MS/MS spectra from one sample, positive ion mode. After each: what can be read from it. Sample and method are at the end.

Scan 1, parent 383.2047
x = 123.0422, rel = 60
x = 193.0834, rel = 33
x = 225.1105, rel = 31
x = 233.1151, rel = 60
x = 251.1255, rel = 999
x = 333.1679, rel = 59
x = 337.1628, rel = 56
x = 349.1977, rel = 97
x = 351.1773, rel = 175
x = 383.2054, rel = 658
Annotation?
C18H32NaO7+; most likely C18H32O7 as [M+Na]+. No structure assigned. A better scan would help confirm this. (p = 0.91). Eluted at 119 s.
Assigned peaks: 123.0422 = C5H8NaO2+; 233.1151 = C12H18NaO3+; 251.1255 = C12H20NaO4+; 337.1628 = C16H26NaO6+; 383.2054 = C18H32NaO7+ (precursor)

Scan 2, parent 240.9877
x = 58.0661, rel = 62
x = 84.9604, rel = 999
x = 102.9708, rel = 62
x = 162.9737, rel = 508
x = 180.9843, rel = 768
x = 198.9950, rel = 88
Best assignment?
Likely inorganic or metal-containing ion. (p = 0.80). Eluted at 124 s.

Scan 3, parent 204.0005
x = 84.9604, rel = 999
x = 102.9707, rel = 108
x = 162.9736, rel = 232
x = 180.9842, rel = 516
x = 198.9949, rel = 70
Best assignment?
Likely inorganic or metal-containing ion. (p = 0.80). Eluted at 126 s.

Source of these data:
Sample origin: Omphalea bracteata
Acquired on: Q Exactive
Preparation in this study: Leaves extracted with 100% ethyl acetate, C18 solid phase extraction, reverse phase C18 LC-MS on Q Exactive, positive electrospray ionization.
Sample metadata: method: Q Exactive, reverse phase C18, ESI positive; material: leaves; extract: ethyl acetate (100%)
Dataset: sdiv ecometabolomics toydataset
Keywords: ecometabolomics
